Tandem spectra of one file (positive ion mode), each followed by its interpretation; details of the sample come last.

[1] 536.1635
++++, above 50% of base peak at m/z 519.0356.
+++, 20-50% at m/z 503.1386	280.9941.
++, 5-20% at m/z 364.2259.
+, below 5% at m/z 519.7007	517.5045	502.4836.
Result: Reads as siloxane background ion. A better scan would help confirm this. RT 1081 s.

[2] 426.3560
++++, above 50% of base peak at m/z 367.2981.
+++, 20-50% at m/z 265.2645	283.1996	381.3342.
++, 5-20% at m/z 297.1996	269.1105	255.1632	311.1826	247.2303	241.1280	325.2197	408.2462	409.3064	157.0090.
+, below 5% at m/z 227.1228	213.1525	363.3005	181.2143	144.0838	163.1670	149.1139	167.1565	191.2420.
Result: Mass differences fit CH3NO to 381.3342. Ion formula probably C25H48NO4+. A better scan would help confirm this. Much of the strong signal is not assigned to this ion. RT 1093 s.

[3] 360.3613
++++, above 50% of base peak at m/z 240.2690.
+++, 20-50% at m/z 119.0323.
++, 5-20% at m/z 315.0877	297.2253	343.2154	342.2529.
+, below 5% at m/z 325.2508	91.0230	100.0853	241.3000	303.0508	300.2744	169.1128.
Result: The ion is C25H46N+. A better scan would help confirm this. RT 1087 s.

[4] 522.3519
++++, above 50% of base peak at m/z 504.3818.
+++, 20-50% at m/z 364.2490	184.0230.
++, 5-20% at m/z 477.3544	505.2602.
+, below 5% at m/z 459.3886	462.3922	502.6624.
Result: Ion formula probably C26H53NO7P+. Much of the strong signal is not assigned to this ion. RT 1140 s.

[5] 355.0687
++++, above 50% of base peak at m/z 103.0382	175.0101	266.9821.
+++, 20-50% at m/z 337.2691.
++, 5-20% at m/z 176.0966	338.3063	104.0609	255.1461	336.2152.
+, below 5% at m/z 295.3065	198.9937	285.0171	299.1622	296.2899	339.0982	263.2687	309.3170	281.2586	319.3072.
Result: Reads as siloxane background ion. A better scan would help confirm this. RT 1086 s.

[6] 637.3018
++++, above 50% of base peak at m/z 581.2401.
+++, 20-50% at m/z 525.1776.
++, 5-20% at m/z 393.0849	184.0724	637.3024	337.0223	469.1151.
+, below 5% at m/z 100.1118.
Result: Mass differences fit C4H8 to 581.2401. Ranked ion formulas (unconfirmed): C27H50NaO15+ 0.12. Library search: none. RT 1142 s.

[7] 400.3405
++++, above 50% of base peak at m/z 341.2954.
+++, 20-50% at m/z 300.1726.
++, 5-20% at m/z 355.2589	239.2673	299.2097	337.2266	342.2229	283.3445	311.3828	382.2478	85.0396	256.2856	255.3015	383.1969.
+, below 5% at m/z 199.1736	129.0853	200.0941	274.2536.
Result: Ion formula probably C23H46NO4+. RT 1105 s.

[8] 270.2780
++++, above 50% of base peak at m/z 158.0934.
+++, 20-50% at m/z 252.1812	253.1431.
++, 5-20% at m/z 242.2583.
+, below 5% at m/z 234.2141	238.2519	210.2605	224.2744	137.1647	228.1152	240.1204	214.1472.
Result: Ion formula probably C17H36NO+. Much of the strong signal is not assigned to this ion. RT 1106 s.

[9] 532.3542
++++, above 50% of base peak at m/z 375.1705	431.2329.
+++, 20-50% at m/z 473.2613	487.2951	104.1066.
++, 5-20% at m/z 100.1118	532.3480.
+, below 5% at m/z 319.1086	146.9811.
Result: Fragments with one fitting formula: 104.1066 C5H14NO+, 100.1118 C6H14N+. No confident formula. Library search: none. RT 1133 s.

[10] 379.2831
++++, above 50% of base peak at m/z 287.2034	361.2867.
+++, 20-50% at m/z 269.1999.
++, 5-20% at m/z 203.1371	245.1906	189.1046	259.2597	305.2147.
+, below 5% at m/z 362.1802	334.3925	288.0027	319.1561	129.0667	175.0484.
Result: The ion is C23H39O4+. A better scan would help confirm this. Much of the strong signal is not assigned to this ion. RT 1113 s.

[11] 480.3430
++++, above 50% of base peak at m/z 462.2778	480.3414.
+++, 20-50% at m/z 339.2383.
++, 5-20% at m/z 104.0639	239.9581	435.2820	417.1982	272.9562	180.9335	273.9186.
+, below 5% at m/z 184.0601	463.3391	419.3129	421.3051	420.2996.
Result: Ion formula probably C24H51NO6P+. A better scan would help confirm this. Much of the strong signal is not assigned to this ion. RT 1109 s.

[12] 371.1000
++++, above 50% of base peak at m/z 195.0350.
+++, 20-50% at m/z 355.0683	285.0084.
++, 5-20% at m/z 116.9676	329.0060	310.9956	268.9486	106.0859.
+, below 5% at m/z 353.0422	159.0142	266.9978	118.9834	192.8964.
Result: Reads as siloxane background ion. A better scan would help confirm this. RT 1132 s.

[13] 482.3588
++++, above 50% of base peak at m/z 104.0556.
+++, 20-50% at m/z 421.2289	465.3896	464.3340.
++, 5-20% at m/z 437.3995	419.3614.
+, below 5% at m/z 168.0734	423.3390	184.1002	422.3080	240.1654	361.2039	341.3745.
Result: The ion is C24H53NO6P+. A better scan would help confirm this. Much of the strong signal is not assigned to this ion. RT 1100 s.

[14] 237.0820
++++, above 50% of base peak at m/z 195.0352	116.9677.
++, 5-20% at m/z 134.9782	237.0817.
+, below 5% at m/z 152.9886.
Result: Probably not a sample metabolite as such: calcium adduct ion, CaC8H21O3S+. RT 1124 s.

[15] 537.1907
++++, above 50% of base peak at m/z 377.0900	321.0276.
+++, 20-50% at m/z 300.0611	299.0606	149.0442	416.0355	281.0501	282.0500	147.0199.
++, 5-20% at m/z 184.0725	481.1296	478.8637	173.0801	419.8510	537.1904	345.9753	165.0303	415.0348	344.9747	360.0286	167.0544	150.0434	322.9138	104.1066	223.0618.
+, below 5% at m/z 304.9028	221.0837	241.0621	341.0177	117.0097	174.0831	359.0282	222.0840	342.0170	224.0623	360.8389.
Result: Mass differences fit C4H8 to 481.1296. Fragments with one fitting formula: 104.1066 C5H14NO+. No confident formula. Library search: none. RT 1141 s.

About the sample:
Organism: Mus musculus
MS platform: LTQ Orbitrap Velos Pro
Study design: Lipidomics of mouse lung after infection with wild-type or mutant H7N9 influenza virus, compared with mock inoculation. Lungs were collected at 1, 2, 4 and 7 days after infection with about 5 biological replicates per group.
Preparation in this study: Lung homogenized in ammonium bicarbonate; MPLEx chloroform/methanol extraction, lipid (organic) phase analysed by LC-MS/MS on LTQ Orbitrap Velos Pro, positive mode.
Material: lung
Time: 7 days
Method: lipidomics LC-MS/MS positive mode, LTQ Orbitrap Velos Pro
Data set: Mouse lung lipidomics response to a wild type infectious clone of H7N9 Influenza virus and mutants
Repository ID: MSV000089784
